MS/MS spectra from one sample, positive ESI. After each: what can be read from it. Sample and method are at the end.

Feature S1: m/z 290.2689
[290.269, 100] C16H36NO3+ precursor
[242.248, 41] C15H32NO+ loss of CH4O2
[88.076, 12] C4H10NO+
[56.050, 7] C3H6N+
[74.060, 7] C3H8NO+
[122.081, 5] C4H12NO3+
[272.172, 5]
[145.101, 5]
[254.166, 5]
[97.004, 4]
Call: [M+H]+ of C16H35NO3; a weak lead is N,N-bis(2-hydroxyethyl)dodecan-1-amine oxide, CCCCCCCCCCCC[N+]([O-])(CCO)CCO or something close to it. Likely class: Organonitrogen compounds. (p = 0.59). Observed at 5.2 min.
Chance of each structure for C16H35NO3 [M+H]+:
- N,N-bis(2-hydroxyethyl)dodecan-1-amine oxide, CCCCCCCCCCCC[N+]([O-])(CCO)CCO 0.59
- other 0.41

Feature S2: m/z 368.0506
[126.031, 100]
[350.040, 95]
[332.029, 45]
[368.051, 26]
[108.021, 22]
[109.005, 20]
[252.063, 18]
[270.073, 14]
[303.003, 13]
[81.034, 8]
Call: Losses from the precursor: H2O to 350.040, 2 H2O to 332.029, H3PO4 to 270.073. Candidate ion formulas, none certain: C10H20KNO9P+ (score 0.89, explains 74%). The first would be C10H20NO9P as [M+K]+. Under C10H20KNO9P+: peaks explained: 350.040 C10H18KNO8P+, 332.029 C10H16KNO7P+, 303.003 C9H13KO7P+, 252.063 C8H15NO6P+, 81.034 C5H5O+. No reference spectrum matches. Observed at 5.0 min.

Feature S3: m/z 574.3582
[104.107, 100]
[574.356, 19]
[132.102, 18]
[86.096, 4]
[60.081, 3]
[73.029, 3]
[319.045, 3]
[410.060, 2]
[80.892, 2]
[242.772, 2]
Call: Candidate ion formulas, none certain: C29H52NO10+ (score 0.79, explains 70%). Under C29H52NO10+: fragment formulas: 132.102 C6H14NO2+, 104.107 C5H14NO+, 86.096 C5H12N+. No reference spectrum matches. Observed at 4.8 min.

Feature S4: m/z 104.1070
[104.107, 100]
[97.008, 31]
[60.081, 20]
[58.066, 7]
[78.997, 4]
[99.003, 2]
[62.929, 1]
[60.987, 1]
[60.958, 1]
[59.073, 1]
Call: Ion formula C5H14NO+; adduct and structure open. Observed at 4.1 min.

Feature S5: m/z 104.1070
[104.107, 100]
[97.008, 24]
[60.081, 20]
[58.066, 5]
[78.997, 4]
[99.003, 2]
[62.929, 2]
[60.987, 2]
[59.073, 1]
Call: Ion formula C5H14NO+; adduct and structure open. Observed at 4.5 min.

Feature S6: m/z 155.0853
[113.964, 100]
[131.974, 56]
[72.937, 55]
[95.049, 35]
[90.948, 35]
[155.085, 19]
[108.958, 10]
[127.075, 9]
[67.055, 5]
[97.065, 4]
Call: Ion formula probably C12H11+. May be an in-source fragment. Some main peaks are unassigned, so the spectrum may be mixed. Observed at 4.4 min.

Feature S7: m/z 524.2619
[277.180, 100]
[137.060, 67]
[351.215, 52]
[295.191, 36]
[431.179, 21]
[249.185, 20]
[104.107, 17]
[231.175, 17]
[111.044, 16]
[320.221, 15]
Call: Low-mass fragments fit 111.044 C6H7O2+, 104.107 C5H14NO+. Formula: undetermined. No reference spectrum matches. Observed at 4.5 min.

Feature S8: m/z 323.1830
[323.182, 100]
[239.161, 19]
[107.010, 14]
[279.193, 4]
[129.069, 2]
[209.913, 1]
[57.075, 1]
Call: Losses from the precursor: CO2 to 279.193. Candidate ion formulas, none certain: C16H28NaO5+ (score 0.09, explains 74%). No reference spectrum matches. Observed at 3.9 min.

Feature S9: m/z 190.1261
[190.126, 100] C9H20NOS+ precursor
[134.063, 39] C5H12NOS+ loss of C4H8
[78.001, 16] CH4NOS+
[57.070, 15] C4H9+
[86.096, 7] C5H12N+
[149.023, 5]
[148.078, 3] C6H14NOS+ loss of C3H6
[136.076, 2]
[148.113, 2]
[66.913, 2]
Call: Ion C9H20NOS+, likely [M+H]+ of C9H19NOS; structure open. (p = 0.87). Observed at 4.1 min.

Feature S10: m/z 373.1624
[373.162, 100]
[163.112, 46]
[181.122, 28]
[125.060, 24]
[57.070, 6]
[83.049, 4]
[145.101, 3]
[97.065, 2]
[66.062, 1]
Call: Low-mass fragments fit 163.112 C11H15O+, 145.101 C11H13+, 125.060 C7H9O2+, 83.049 C5H7O+, 57.070 C4H9+. Candidate ion formulas, none certain: C14H30O9P+ (score 0.19, explains 96%); C19H26NaO6+ (score 0.08, explains 96%). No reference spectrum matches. Observed at 4.1 min.

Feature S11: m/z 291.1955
[291.195, 100] C18H27O3+ precursor
[243.251, 74]
[273.185, 39] C18H25O2+ loss of H2O
[93.070, 33] C7H9+
[79.054, 23] C6H7+
[71.086, 22] C5H11+
[177.127, 22] C12H17O+
[91.054, 19] C7H7+
[171.116, 17] C13H15+
[131.086, 17] C10H11+
Call: Ion formula C18H27O3+; adduct and structure open. (p = 1.00). Observed at 5.1 min.

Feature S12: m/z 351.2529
[259.206, 100] C18H27O+ loss of C3H8O3
[161.133, 82] C12H17+
[351.253, 71] C21H35O4+ precursor
[241.195, 55] C18H25+
[121.101, 46] C9H13+
[147.117, 43] C11H15+
[175.148, 42] C13H19+
[93.070, 41] C7H9+
[133.101, 39] C10H13+
[119.086, 37] C9H11+
Call: Probably MG 18:4, C21H34O4, as [M+H]+. (p = 0.71). Observed at 5.3 min.

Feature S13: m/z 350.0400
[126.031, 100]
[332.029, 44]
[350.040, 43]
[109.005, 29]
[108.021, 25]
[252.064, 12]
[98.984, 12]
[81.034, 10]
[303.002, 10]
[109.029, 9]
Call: Losses from the precursor: H2O to 332.029, H3PO4 to 252.064. Low-mass fragments fit 109.029 C6H5O2+, 81.034 C5H5O+. Candidate ion formulas, none certain: C14H14ClNNaO6+ (score 0.50, explains 90%). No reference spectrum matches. Observed at 4.9 min.

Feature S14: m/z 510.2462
[277.179, 100] C17H25O3+
[137.060, 54] C8H9O2+
[351.216, 47] C20H31O5+
[295.190, 41] C17H27O4+
[249.185, 21] C16H25O2+
[431.184, 19]
[231.174, 16] C16H23O+
[62.061, 11] C2H8NO+
[320.222, 11] C19H30NO3+
[203.180, 10] C15H23+
Call: Ion formula probably C27H37NNaO7+. Another ion of the same compound would help confirm this. (p = 0.61). Observed at 4.0 min.

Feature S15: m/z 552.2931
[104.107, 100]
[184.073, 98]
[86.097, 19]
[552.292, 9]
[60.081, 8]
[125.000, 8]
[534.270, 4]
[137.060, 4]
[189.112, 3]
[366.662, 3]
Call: Low-mass fragments fit 104.107 C5H14NO+, 86.097 C5H12N+, 60.081 C3H10N+. Candidate ion formulas, none certain: C30H43NNaO7+ (score 0.45, explains 83%). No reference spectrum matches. Observed at 4.1 min.

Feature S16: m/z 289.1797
[90.977, 100]
[147.117, 62] C11H15+
[289.179, 54] C18H25O3+ precursor
[105.070, 45] C8H9+
[145.101, 33] C11H13+
[271.169, 32] C18H23O2+ loss of H2O
[99.044, 29] C5H7O2+
[93.070, 22] C7H9+
[119.086, 21] C9H11+
[211.148, 20] C16H19+ loss of C2H6O3
Call: Ion formula C18H25O3+; adduct and structure open. (p = 0.99). Observed at 5.0 min.

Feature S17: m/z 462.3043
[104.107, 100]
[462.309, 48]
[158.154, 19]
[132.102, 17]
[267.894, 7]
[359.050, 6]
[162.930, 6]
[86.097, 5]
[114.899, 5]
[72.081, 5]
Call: Low-mass fragments fit 158.154 C9H20NO+, 132.102 C6H14NO2+, 104.107 C5H14NO+, 86.097 C5H12N+. Candidate ion formulas, none certain: C27H44NO3S+ (score 0.11, explains 66%). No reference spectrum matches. Observed at 4.4 min.

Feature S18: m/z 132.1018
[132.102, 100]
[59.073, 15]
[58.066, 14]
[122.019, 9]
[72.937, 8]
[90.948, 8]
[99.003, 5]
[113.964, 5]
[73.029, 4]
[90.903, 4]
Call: Ion formula C6H14NO2+; adduct and structure open. Observed at 4.0 min.

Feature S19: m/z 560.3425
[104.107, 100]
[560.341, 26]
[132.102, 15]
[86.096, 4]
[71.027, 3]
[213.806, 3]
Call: Low-mass fragments fit 132.102 C6H14NO2+, 104.107 C5H14NO+. Candidate ion formulas, none certain: C28H50NO10+ (score 0.67, explains 81%). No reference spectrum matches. Observed at 4.8 min.

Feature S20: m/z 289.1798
[90.977, 100]
[289.179, 52] C18H25O3+ precursor
[271.169, 24] C18H23O2+ loss of H2O
[220.934, 18]
[147.117, 17] C11H15+
[117.070, 17] C9H9+
[169.101, 17] C13H13+
[109.065, 16] C7H9O+
[243.175, 15] C17H23O+ loss of CH2O2
[105.070, 15] C8H9+
Call: Ion formula C18H25O3+; adduct and structure open. (p = 0.98). Observed at 4.6 min.
Chance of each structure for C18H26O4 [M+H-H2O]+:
- CCC=CCC1C(=O)C=CC1C=CC(O)CCCCC(=O)O 0.20
- CCC=CCC(O)C=CC1C=CC(=O)C1CCCCC(=O)O 0.13
- CCC=CCC1C=CC(=O)C1C=CC(O)CCCCC(=O)O 0.07
- CCC1C(=O)C=CC1C=CC(O)CC=CCCCCC(=O)O 0.05
- other 0.55

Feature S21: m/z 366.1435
[366.145, 100] C20H20N3O4+ precursor
[244.108, 76] C13H14N3O2+
[135.044, 7] C8H7O2+
[216.112, 7] C12H14N3O+
[300.231, 6]
[239.154, 6]
[316.292, 6]
[185.192, 6]
[244.831, 6]
[143.074, 5]
Call: [M+H]+ of C20H19N3O4; best candidate, uncertain: Leucettamine A, Cn1c(Cc2ccc3c(c2)OCO3)c(Cc2ccc3c(c2)OCO3)[nH]c1=N. Likely class: Benzodioxoles. (p = 0.63). Observed at 4.2 min.
Chance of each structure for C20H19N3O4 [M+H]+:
- Leucettamine A, Cn1c(Cc2ccc3c(c2)OCO3)c(Cc2ccc3c(c2)OCO3)[nH]c1=N 0.63
- other 0.37

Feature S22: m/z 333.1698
[227.070, 100]
[241.123, 69] C16H17O2+ loss of C3H8O3
[203.070, 31] C12H11O3+
[255.138, 30] C17H19O2+ loss of C2H6O3
[225.091, 25]
[217.122, 25] C14H17O2+
[159.044, 23] C10H7O2+
[217.087, 23] C13H13O3+
[157.101, 22] C12H13+
[131.086, 21] C10H11+
Call: Ion formula C19H25O5+; adduct and structure open. (p = 0.92). Observed at 4.6 min.

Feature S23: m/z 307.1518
[307.152, 100] C15H24NaO5+ precursor
[109.065, 10] C7H9O+
[93.070, 7] C7H9+
[91.054, 7] C7H7+
[130.058, 7]
[67.096, 5]
[54.061, 5]
[84.933, 5]
Call: Ion C15H24NaO5+, likely [M+Na]+ of C15H24O5; structure open. This scan alone may not settle the call. (p = 0.83). Observed at 4.3 min.

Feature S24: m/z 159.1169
[159.117, 100] C12H15+ precursor
[131.086, 65] C10H11+ loss of C2H4
[117.070, 46] C9H9+ loss of C3H6
[90.977, 34]
[117.960, 15]
[100.076, 13]
[55.935, 12]
[135.970, 10]
[91.054, 8] C7H7+ loss of C5H8
[103.094, 7]
Call: Ion formula C12H15+; adduct and structure open. This scan alone may not settle the call. (p = 0.98). Observed at 4.9 min.

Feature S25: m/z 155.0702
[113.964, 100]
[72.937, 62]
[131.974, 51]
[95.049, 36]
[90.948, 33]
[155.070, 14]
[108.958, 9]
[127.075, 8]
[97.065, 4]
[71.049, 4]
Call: Ion formula C8H11O3+; adduct and structure open. Some main peaks are unassigned, so the spectrum may be mixed. Observed at 4.9 min.

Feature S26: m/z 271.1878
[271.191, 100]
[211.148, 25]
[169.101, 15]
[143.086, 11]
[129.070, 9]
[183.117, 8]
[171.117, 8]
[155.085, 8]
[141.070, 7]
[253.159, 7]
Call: Formula: undetermined. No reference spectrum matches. Observed at 4.7 min.

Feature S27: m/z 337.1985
[337.198, 100] C17H30NaO5+ precursor
[253.177, 30] C13H26NaO3+ loss of C4H4O2
[107.010, 11] C4H4NaO2+
[293.208, 2] C16H30NaO3+ loss of CO2
Call: Ion formula probably C17H30NaO5+. This scan alone may not settle the call. (p = 0.85). Observed at 4.1 min.

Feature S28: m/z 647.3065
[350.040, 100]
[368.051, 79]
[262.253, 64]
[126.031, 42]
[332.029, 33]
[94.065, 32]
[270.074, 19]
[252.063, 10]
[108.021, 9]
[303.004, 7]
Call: Low-mass fragments fit 94.065 C6H8N+. Formula: undetermined. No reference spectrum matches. Observed at 5.0 min.

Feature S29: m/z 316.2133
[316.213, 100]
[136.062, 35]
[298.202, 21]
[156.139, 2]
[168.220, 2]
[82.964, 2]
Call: Losses from the precursor: H2O to 298.202. Candidate ion formulas, none certain: C17H26N5O+ (score 0.78, explains 72%). The first would be C17H25N5O as [M+H]+. Under C17H26N5O+: peaks explained: 298.202 C17H24N5+, 156.139 C9H18NO+, 136.062 C5H6N5+. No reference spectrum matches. Observed at 4.3 min.

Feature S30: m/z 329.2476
[329.247, 100] C22H33O2+ precursor
[151.037, 74]
[131.085, 32] C10H11+
[117.070, 31] C9H9+
[145.101, 22] C11H13+
[98.984, 21]
[107.085, 19] C8H11+
[93.070, 19] C7H9+
[95.086, 18] C7H11+
[81.070, 17] C6H9+
Call: Ion formula probably C22H33O2+. (p = 0.56). Observed at 5.3 min.

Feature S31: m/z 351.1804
[181.122, 100] C11H17O2+
[163.112, 44] C11H15O+
[125.060, 16] C7H9O2+
[235.134, 9] C14H19O3+
[217.122, 9] C14H17O2+
[157.101, 6] C12H13+
[57.070, 6] C4H9+
[121.101, 5] C9H13+
[185.096, 5] C13H13O+
[179.071, 4] C10H11O3+
Call: Ion formula probably C19H27O6+. (p = 0.82). Observed at 4.1 min.
Chance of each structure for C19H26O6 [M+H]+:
- CC(=CC=C(O)C(=O)O)C(=O)CCC1C(=O)CCC2(C)C(O)CCC12 0.24
- other 0.76

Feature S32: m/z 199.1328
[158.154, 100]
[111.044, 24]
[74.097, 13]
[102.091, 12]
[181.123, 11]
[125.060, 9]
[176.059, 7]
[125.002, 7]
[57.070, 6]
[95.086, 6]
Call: Ion C11H19O3+, likely [M+H]+ of C11H18O3; structure open. Some main peaks are unassigned, so the spectrum may be mixed. Observed at 4.6 min.

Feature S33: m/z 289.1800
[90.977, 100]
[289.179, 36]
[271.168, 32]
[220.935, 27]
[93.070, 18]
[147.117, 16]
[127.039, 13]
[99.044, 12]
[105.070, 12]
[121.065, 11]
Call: Ion formula probably C18H25O3+. Observed at 4.1 min.

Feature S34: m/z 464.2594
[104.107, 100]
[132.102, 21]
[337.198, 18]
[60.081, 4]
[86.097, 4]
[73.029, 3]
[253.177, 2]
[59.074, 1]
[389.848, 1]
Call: Low-mass fragments fit 132.102 C6H14NO2+, 104.107 C5H14NO+. Formula: undetermined. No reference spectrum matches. Observed at 4.2 min.

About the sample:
Source given for the study: environmental samples
Mass spectrometer: Q Exactive
Method: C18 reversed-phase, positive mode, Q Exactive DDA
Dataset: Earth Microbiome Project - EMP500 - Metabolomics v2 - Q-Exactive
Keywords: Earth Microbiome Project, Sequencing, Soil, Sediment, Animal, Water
